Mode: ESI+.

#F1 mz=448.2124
448.2135 20 C27H30NO5+ precursor
416.1850 4
324.1247 14 C19H18NO4+ (loss of C8H12O)
311.1111 5
310.1074 20 C18H16NO4+ (loss of C9H14O)
298.1059 4
294.1062 4
293.1010 20
292.0981 100 C18H14NO3+ (loss of C9H16O2)
278.0806 9 C17H12NO3+ (loss of C10H18O2)
277.0748 7
274.0882 6 C18H12NO2+ (loss of C9H18O3)
265.1070 4
264.1041 12 C17H14NO2+ (loss of C10H16O3)
260.0717 4
259.0642 5
107.0864 3
83.0861 3
Result: Tentatively Pesimquinolone H, C=C(C)C1CCC(C)(C=Cc2ccc3c(c2O)C(O)(c2ccc(OC)cc2)C(OC)C(=O)N3)O1 or a related isomer (C27H31NO6, [M+H-H2O]+). Elutes at 4.6 min.
Ranked candidates for C27H31NO6 [M+H-H2O]+: Pesimquinolone H, C=C(C)C1CCC(C)(C=Cc2ccc3c(c2O)C(O)(c2ccc(OC)cc2)C(OC)C(=O)N3)O1: 0.08; Aspoquinolone B, COc1ccc(C2(O)c3c(ccc(C=CC4(C)OC(C)(C)C5CC54)c3O)NC(=O)C2OC)cc1: 0.07; COc1ccc(C2(O)c3c(ccc(C=CC(C)=CCC4OC4(C)C)c3O)NC(=O)C2OC)cc1: 0.05; COc1ccc(C2(O)c3c(ccc(C=CC4(C)CCC(=O)C(C)C4)c3O)NC(=O)C2OC)cc1: 0.03; none of these: 0.77

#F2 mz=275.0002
257.9962 25 C10H8Cl2N2O2+•
229.0065 7
228.0011 6
174.0089 5
167.0742 7
166.0276 8
165.0666 100 C8H9N2O2+ (loss of C2Cl2O)
165.0303 9
164.0257 43
149.0473 5
147.0553 5 C8H7N2O+ (loss of C2H2Cl2O2)
145.0515 6
138.0233 7
135.0781 6
134.0601 6 C8H8NO+ (loss of C2HCl2NO2)
131.0835 4
123.0770 6
121.0937 4
119.0744 68 C8H9N+•
119.0483 4
118.0679 17
117.0551 7
109.0645 5 C7H9O+ (loss of C3Cl2N2O2)
107.0847 6
105.0770 4
101.0601 4
97.0645 6 C6H9O+ (loss of C4Cl2N2O2)
91.0564 6
84.9437 16
82.9447 17 CHCl2+ (loss of C9H8N2O3)
Result: Tentative composition C10H9Cl2N2O3+. Elutes at 3.2 min.
Ranked candidates: 2,2-dichloro-N-[2-hydroxy-2-(4-nitrophenyl)ethyl]acetamide, O=C(NCC(O)c1ccc([N+](=O)[O-])cc1)C(Cl)Cl as [M+H-H2O]+: 0.30; O=C(C(Cl)Cl)N1CCc2cc([N+](=O)[O-])ccc21 as [M+H]+ (in silico): 0.03; none of these: 0.67

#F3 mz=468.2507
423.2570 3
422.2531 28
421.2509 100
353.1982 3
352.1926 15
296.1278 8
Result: Ion C26H34N3O5+, likely [M+H]+ of C26H33N3O5; structure open. Elutes at 3.2 min.

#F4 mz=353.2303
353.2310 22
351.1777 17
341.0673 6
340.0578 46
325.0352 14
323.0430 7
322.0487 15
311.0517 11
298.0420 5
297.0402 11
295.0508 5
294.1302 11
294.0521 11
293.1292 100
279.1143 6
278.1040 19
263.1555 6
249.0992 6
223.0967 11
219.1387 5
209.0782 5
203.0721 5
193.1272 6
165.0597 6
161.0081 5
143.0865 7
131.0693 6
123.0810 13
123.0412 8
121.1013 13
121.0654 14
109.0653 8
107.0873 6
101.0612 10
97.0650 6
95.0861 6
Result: Small ions: 143.0865 C11H11+, 121.1013 C9H13+, 101.0612 C5H9O2+, 95.0861 C7H11+. Elutes at 4.3 min.

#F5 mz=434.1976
431.3121 4
375.2206 5
347.1820 5
345.1892 4
333.1757 5
325.1890 9
292.0988 6 C18H14NO3+ (loss of C8H14O2)
269.1977 5
227.0691 4
221.1165 5
209.0788 7
185.1269 6
177.0871 5
175.0282 5
169.0850 4
163.0698 7
137.0960 6 C9H13O+
135.1169 8 C10H15+
135.0823 5
131.0680 4
130.0659 100 C9H8N+
123.0810 11 C8H11O+
119.0851 6 C9H11+
111.0816 5 C7H11O+
111.0446 4 C6H7O2+
99.0434 8 C5H7O2+
97.0659 12 C6H9O+
95.0875 5
91.0540 6 C7H7+
Result: The ion is C26H28NO5+. This scan alone may not settle the call. Elutes at 4.6 min.

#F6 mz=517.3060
500.3022 8
499.2959 18 C32H39N2O3+ (loss of H2O)
482.2927 3
481.2881 10 C32H37N2O2+ (loss of 2 H2O)
283.2062 10 C20H27O+
255.1767 5 C18H23O+
227.1439 3
212.0901 16
211.0876 100 C13H11N2O+
200.0909 6
199.0874 40 C12H11N2O+
183.0937 7 C12H11N2+
175.1131 5 C12H15O+
171.1178 3
171.0909 5
161.1330 4 C12H17+
159.1164 4 C12H15+
149.0968 3
147.1171 6 C11H15+
137.0594 3
135.0813 5 C9H11O+
133.1022 7 C10H13+
123.0422 3
119.0850 3
109.1004 3
Result: Ion C32H41N2O4+, likely [M+H]+ of C32H40N2O4; structure open. Elutes at 4.5 min.

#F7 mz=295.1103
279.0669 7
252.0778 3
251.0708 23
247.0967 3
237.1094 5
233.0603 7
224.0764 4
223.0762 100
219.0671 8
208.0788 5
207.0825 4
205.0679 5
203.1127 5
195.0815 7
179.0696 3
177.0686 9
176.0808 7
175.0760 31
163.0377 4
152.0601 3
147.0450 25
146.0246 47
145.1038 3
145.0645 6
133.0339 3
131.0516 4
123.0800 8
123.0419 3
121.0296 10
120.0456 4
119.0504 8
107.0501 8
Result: Small ions: 107.0501 C7H7O+. Ranked ion formulas (unconfirmed): C17H15N2O3+ 0.11. Elutes at 3.5 min.

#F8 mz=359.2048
230.0924 13 C12H12N3O2+ (loss of C2H15N3O3)
230.0565 7
207.0996 9 C7H15N2O5+ (loss of C7H12N4)
188.0817 5
178.0910 9
177.0889 100
173.0694 4
170.0617 3
130.0664 11 C9H8N+
Result: The ion is C14H27N6O5+. This scan alone may not settle the call. Elutes at 3.7 min.
Ranked candidates for C14H28N6O6 [M+H-H2O]+: COCN(CO)c1nc(N(COC)COC)nc(N(COC)COC)n1: 0.30; none of these: 0.70

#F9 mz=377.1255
293.1720 3
230.0590 10
209.0493 5
207.1031 5
203.0684 3
202.0622 26 C10H8N3O2+ (loss of C10H9NO2)
191.0499 5
190.0628 17 C9H8N3O2+ (loss of C11H9NO2)
189.0737 11
188.0716 87 C11H10NO2+ (loss of C9H7N3O2)
177.0896 14 C9H11N3O+•
177.0554 4
170.0609 16 C11H8NO+
163.0747 14 C8H9N3O+•
163.0519 14 C8H7N2O2+
159.0579 5
149.0625 3
147.0618 15
146.0605 100 C9H8NO+
145.0383 7
144.0822 34 C10H10N+
144.0467 3
143.0731 4
142.0661 8 C10H8N+
139.0783 3
130.0664 26 C9H8N+
123.1133 3
123.0818 6 C8H11O+
118.0645 24
115.0762 3
Result: Ion C20H17N4O4+, likely [M+H]+ of C20H16N4O4; structure open. Elutes at 3.4 min.
Ranked candidates for C20H16N4O4 [M+H]+: O=C(NC(Cc1c[nH]c2ccccc12)C(=O)O)c1n[nH]c(=O)c2ccccc12: 0.44; none of these: 0.56

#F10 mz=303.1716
268.2962 12
175.0363 5
135.0967 8
134.0973 100 C9H12N+ (loss of C8H11NO3)
123.0807 8 C8H11O+ (loss of C9H12N2O2)
121.1018 8 C9H13+ (loss of C8H10N2O3)
119.0737 18 C8H9N+•
115.0544 5 C9H7+ (loss of C8H16N2O3)
115.0114 5
114.0910 6 C6H12NO+ (loss of C11H11NO2)
109.1007 6 C8H13+ (loss of C9H10N2O3)
107.0834 5
105.0699 5 C8H9+ (loss of C9H14N2O3)
99.0489 5
88.0786 5
72.0815 8 C4H10N+
Result: Ion C17H23N2O3+, likely [M+H]+ of C17H22N2O3; structure open. Elutes at 4.5 min.

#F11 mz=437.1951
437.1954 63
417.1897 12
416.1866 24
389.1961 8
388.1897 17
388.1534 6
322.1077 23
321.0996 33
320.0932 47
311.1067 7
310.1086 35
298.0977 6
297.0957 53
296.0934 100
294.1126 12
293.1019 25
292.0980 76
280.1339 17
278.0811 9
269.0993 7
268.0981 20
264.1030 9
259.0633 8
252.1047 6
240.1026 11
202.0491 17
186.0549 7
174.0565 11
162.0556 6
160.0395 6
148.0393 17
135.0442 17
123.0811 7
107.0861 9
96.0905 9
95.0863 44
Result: Tentative composition C24H30NaO6+. This scan alone may not settle the call. Much of the strong signal is not assigned to this ion. Elutes at 4.6 min.

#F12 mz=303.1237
285.1136 3
208.0699 11
207.0660 100 C11H11O4+ from *Cc1c(O)c2c(c(C)c1OC)COC2=O
195.0662 6 C10H11O4+ from *c1c(O)c2c(c(C)c1OC)COC2=O
177.0553 31 C10H9O3+ (loss of C7H10O2)
160.0479 5
159.0450 45 C10H7O2+ (loss of C7H12O3)
Result: Likely mycophenolic acid, COc1c(C)c2c(c(O)c1CC=C(C)CCC(=O)O)C(=O)OC2 (C17H20O6, [M+H-H2O]+). Likely class: Isocoumarans. Elutes at 4.0 min.
Ranked candidates for C17H20O6 [M+H-H2O]+: mycophenolic acid, COc1c(C)c2c(c(O)c1CC=C(C)CCC(=O)O)C(=O)OC2: 0.88; COc1c(C)c2c(c(O)c1CC=C(C)CCC(=O)O)CC(=O)O2: 0.03; none of these: 0.09

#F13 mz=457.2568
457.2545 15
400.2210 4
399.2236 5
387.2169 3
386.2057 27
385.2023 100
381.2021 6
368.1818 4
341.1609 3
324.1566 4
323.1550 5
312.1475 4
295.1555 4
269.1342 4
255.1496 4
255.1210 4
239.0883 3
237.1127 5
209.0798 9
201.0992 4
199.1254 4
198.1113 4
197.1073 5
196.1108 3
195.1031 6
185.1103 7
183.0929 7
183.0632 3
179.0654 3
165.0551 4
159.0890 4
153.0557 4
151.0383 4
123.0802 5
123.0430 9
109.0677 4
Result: Tentative composition C25H38NaO6+. This scan alone may not settle the call. Elutes at 3.9 min.

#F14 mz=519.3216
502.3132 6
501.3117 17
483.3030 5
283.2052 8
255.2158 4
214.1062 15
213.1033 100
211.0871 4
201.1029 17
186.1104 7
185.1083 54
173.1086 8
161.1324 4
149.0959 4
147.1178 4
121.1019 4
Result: Precursor loses H2O to 501.3117. Ranked ion formulas (unconfirmed): C30H44N2NaO4+ 0.14; C24H47N4O6S+ 0.08. Elutes at 4.6 min.

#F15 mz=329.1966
265.1809 17 C16H25O3+ (loss of CH2O2 + H2O)
255.1983 26 C15H27O3+ (loss of C2H2O3)
237.1877 10 C15H25O2+ (loss of C2H4O4)
219.1694 10
210.1952 16
209.1907 100 C14H25O+ (loss of C3H4O5)
209.1153 9
201.1648 15 C15H21+ (loss of C2H8O6)
191.1801 33 C14H23+ (loss of C3H6O6)
189.1281 8
187.1482 10 C14H19+ (loss of C3H10O6)
175.1137 13 C12H15O+ (loss of C5H14O5)
169.0892 8
167.1058 9
151.0741 10
145.1045 10
139.1139 11
135.1165 15 C10H15+ (loss of C7H14O6)
135.0811 12 C9H11O+ (loss of C8H18O5)
133.1027 9 C10H13+ (loss of C7H16O6)
131.0858 8 C10H11+ (loss of C7H18O6)
123.0802 18 C8H11O+
121.1030 32
119.0857 10 C9H11+
111.1167 13 C8H15+
111.0807 16 C7H11O+
109.1024 18 C8H13+
109.0645 12 C7H9O+
107.0850 24 C8H11+
97.1014 10 C7H13+
97.0633 7
95.0873 10
93.0705 10 C7H9+
81.0722 10
79.0543 12 C6H7+
69.0706 9 C5H9+
Result: [M+H]+ of C17H28O6; probably CCCCCCCCCCC(C(=O)O)C1(C(=O)O)CCC(=O)O1 or a near isomer. Elutes at 4.3 min.
Ranked candidates for C17H28O6 [M+H]+: CCCCCCCCCCC(C(=O)O)C1(C(=O)O)CCC(=O)O1: 0.89; none of these: 0.11

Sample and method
Instrument: impact HD
Preparation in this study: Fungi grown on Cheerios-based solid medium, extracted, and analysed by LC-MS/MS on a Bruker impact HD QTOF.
Sample metadata: medium: Cheerios-based medium; material: fungal culture extract; run type: medium control
Study: Metabolomic fungi samples grown on a Cheerios-based medium UPDATED
Tags: Metabolomic, fungi, Microbes, Cheerios
MassIVE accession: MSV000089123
